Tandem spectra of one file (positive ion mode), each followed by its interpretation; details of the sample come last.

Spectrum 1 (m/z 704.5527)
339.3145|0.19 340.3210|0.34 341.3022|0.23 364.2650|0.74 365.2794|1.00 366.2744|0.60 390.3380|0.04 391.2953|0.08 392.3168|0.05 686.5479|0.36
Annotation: Best ion formula, uncertain: C39H77NO7P+. The selected precursor is its M+2 isotope peak. It comes off at 21.9 min.

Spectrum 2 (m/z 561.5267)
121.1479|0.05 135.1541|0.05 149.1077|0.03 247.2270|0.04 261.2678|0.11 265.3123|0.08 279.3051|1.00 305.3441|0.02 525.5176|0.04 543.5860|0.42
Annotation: Best ion formula, uncertain: C37H69O3+. A better scan would help confirm this. It comes off at 21.9 min.

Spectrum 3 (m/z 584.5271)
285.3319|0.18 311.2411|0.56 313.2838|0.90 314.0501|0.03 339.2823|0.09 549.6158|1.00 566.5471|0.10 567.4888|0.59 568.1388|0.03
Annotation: Best ion formula, uncertain: C35H70NO5+. A better scan would help confirm this. Much of the strong signal is not assigned to this ion. It comes off at 22.3 min.

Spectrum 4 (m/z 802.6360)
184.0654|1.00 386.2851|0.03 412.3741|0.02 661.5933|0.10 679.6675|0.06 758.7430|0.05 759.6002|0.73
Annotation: Best ion formula, uncertain: C45H89NO8P+. Class: Glycerophospholipids. Estimated probability 0.88. It comes off at 22.7 min.
Fragment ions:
  661.5933 = C39H82O5P+ (C6H7NO3 lost)

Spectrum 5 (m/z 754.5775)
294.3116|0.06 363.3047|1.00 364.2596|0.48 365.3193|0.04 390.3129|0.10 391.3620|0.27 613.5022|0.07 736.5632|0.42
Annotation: The ion is C43H81NO7P+. A better scan would help confirm this. It comes off at 22.6 min.

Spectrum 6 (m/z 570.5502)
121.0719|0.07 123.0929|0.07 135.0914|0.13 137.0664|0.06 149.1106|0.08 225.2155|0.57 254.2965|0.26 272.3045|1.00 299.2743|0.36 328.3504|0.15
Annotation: Best ion formula, uncertain: C35H72NO4+. A better scan would help confirm this. Much of the strong signal is not assigned to this ion. It comes off at 22.8 min.

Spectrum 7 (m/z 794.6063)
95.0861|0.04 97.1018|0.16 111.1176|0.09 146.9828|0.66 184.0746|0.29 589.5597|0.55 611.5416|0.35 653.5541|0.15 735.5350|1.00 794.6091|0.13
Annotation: Tentatively the lipid PC O-36:2 (C44H86NO7P, [M+Na]+). Estimated probability 0.65. It comes off at 21.9 min.
Fragment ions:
  95.0861 = C7H11+
  97.1018 = C7H13+
  111.1176 = C8H15+
  146.9828 = C2H5NaO4P+
  589.5597 = C39H73O3+
  735.5350 = C41H77NaO7P+ (C3H9N lost)
  794.6091 = precursor

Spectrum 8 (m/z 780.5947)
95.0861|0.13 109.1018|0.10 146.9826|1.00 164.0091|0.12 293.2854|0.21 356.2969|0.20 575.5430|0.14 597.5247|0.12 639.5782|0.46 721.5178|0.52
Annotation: The ion is C45H83NO7P+. It comes off at 22.4 min.

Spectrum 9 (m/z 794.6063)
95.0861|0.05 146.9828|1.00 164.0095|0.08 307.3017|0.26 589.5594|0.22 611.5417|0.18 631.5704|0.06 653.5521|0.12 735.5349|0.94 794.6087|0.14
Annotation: Tentatively the lipid PC O-36:2 (C44H86NO7P, [M+Na]+). Estimated probability 0.65. It comes off at 23.0 min.
Fragment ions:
  95.0861 = C7H11+
  146.9828 = C2H5NaO4P+
  164.0095 = C2H8NNaO4P+
  307.3017 = C21H39O+
  589.5594 = C39H73O3+
  631.5704 = C41H75O4+ (C3H11NNaO3P lost)
  735.5349 = C41H77NaO7P+ (C3H9N lost)
  794.6087 = precursor

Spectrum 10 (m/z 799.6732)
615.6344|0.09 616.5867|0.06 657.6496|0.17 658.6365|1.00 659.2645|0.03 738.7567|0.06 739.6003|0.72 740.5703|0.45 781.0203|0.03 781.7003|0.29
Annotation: Best ion formula, uncertain: C46H92N2O6P+. A better scan would help confirm this. It comes off at 22.8 min.

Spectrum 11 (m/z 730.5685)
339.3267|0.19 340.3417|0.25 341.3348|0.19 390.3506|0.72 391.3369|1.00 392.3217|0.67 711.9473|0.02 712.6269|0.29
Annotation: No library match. Candidate ion formulas, none certain: C41H82NO5P2+ (70% of fragment height). It comes off at 22.0 min.

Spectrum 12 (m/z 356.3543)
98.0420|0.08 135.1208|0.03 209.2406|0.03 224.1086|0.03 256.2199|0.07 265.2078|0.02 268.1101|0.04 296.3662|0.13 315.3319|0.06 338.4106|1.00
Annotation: The ion is C22H46NO2+. Much of the strong signal is not assigned to this ion. It comes off at 21.4 min.

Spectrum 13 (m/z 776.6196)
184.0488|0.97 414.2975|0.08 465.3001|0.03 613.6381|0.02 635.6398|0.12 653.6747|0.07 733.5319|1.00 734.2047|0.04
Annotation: Best ion formula, uncertain: C43H87NO8P+. A better scan would help confirm this. It comes off at 22.6 min.

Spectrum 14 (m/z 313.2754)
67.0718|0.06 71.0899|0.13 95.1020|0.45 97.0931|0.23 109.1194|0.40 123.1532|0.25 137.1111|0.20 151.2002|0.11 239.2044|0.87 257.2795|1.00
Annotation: The ion is C19H37O3+. A better scan would help confirm this. Much of the strong signal is not assigned to this ion. It comes off at 22.7 min.

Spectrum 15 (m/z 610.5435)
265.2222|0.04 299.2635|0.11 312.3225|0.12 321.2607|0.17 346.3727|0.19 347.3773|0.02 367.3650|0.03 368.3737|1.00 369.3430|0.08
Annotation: Best ion formula, uncertain: C37H72NO5+. A better scan would help confirm this. It comes off at 22.8 min.

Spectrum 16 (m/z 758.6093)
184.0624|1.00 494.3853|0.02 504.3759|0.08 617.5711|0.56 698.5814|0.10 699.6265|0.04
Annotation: Best ion formula, uncertain: C43H85NO7P+. A better scan would help confirm this. Estimated probability 0.79. It comes off at 22.0 min.
Fragment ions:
  184.0624 = C8H10NO4+

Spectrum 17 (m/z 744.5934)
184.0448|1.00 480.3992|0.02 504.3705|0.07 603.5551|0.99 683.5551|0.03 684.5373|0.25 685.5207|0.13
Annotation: Best ion formula, uncertain: C42H83NO7P+. It comes off at 21.8 min.
Fragment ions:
  684.5373 = C39H75NO6P+ (C3H8O lost)
  685.5207 = C39H74O7P+ (C3H9N lost)

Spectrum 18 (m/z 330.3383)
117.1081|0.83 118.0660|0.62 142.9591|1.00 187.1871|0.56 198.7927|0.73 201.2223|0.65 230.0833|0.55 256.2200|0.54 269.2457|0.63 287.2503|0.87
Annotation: Best ion formula, uncertain: C20H44NO2+. Much of the strong signal is not assigned to this ion. It comes off at 22.7 min.

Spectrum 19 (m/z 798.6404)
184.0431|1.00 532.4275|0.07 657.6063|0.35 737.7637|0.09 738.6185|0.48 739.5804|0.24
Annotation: The ion is C46H89NO7P+. A better scan would help confirm this. It comes off at 22.9 min.

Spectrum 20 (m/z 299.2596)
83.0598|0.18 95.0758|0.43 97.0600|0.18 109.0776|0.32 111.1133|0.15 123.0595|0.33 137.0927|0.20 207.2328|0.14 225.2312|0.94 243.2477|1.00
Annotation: The ion is C18H35O3+. A better scan would help confirm this. Much of the strong signal is not assigned to this ion. It comes off at 22.9 min.

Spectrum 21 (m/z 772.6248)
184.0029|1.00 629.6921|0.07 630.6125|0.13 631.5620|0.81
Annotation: Best ion formula, uncertain: C44H87NO7P+. A better scan would help confirm this. It comes off at 22.3 min.

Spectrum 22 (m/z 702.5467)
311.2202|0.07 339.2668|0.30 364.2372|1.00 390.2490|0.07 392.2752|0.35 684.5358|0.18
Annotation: Best ion formula, uncertain: C39H77NO7P+. A better scan would help confirm this. It comes off at 22.1 min.

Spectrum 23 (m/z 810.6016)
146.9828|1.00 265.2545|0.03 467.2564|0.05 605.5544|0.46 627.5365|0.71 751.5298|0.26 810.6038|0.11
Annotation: Best ion formula, uncertain: C44H86NNaO8P+. A better scan would help confirm this. Estimated probability 0.89. It comes off at 22.3 min.
Fragment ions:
  146.9828 = C2H5NaO4P+
  467.2564 = C23H41NaO6P+
  605.5544 = C39H73O4+
  751.5298 = C41H77NaO8P+ (C3H9N lost)
  810.6038 = precursor

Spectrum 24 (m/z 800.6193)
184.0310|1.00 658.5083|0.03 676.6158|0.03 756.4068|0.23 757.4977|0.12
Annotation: Best ion formula, uncertain: C45H87NO8P+. Class: Glycerophospholipids. A better scan would help confirm this. Estimated probability 0.81. It comes off at 21.6 min.

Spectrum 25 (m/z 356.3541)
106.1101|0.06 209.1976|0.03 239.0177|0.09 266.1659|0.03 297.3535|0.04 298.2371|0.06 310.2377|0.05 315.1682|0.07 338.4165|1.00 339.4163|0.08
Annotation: The ion is C22H46NO2+. Much of the strong signal is not assigned to this ion. It comes off at 22.8 min.

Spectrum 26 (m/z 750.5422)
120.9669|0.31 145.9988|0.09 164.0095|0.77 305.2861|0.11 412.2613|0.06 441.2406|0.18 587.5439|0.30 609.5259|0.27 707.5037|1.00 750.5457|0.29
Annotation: Tentatively the lipid PE O-36:3 (C41H78NO7P, [M+Na]+). This ion alone may not settle the call. Estimated probability 0.63. It comes off at 22.1 min.
Fragment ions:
  145.9988 = C2H6NNaO3P+
  164.0095 = C2H8NNaO4P+
  305.2861 = C21H37O+
  412.2613 = C20H40NNaO4P+
  441.2406 = C21H39NaO6P+
  587.5439 = C39H71O3+ (C2H7NNaO4P lost)
  707.5037 = C39H73NaO7P+ (C2H5N lost)
  750.5457 = precursor

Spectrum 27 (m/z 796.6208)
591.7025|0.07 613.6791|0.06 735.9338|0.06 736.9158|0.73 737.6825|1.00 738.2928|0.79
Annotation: Best ion formula, uncertain: C44H88NNaO7P+. A better scan would help confirm this. Much of the strong signal is not assigned to this ion. It comes off at 23.0 min.

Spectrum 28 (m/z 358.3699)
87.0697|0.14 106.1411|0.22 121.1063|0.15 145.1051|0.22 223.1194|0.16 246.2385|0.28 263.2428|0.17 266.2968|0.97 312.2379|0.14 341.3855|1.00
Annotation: Best ion formula, uncertain: C22H48NO2+. It comes off at 22.7 min.

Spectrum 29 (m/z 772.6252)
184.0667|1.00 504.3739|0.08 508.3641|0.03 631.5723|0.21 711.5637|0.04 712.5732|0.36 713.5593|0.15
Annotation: Likely the lipid PC O-36:2 (C44H86NO7P, [M+H]+). A better scan would help confirm this. Estimated probability 0.76. It comes off at 23.0 min.

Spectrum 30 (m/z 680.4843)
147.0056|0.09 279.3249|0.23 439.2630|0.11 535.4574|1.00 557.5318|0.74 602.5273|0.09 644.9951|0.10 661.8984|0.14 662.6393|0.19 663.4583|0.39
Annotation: Best ion formula, uncertain: C42H67NO4P+. This ion alone may not settle the call. It comes off at 21.4 min.

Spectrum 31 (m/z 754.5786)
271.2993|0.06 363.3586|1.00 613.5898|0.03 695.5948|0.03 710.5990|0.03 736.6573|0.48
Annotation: The ion is C43H81NO7P+. A better scan would help confirm this. It comes off at 22.9 min.

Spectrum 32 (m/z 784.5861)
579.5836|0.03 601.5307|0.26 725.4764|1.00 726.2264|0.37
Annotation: Best ion formula, uncertain: C42H84NNaO8P+. A better scan would help confirm this. Much of the strong signal is not assigned to this ion. It comes off at 22.1 min.

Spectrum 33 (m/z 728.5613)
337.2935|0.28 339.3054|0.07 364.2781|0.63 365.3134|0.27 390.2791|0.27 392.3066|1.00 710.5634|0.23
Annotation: Best ion formula, uncertain: C41H79NO7P+. Estimated probability 0.78. It comes off at 22.3 min.
Fragment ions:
  339.3054 = C25H39+
  390.2791 = C20H41NO4P+

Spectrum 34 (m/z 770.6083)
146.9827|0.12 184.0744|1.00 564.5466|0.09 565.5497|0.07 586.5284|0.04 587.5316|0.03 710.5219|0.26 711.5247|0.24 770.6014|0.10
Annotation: Best ion formula, uncertain: C42H86NNaO7P+. Class: Glycerophospholipids. Estimated probability 0.81. It comes off at 21.8 min.
Fragment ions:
  146.9827 = C2H5NaO4P+
  770.6014 = precursor

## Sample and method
Organism: Homo sapiens
Acquired on: LTQ Orbitrap Velos
Strain: HEK293T
Treatment: viral protein S plasmid
Material: cells
Time: 48 h
Dataset: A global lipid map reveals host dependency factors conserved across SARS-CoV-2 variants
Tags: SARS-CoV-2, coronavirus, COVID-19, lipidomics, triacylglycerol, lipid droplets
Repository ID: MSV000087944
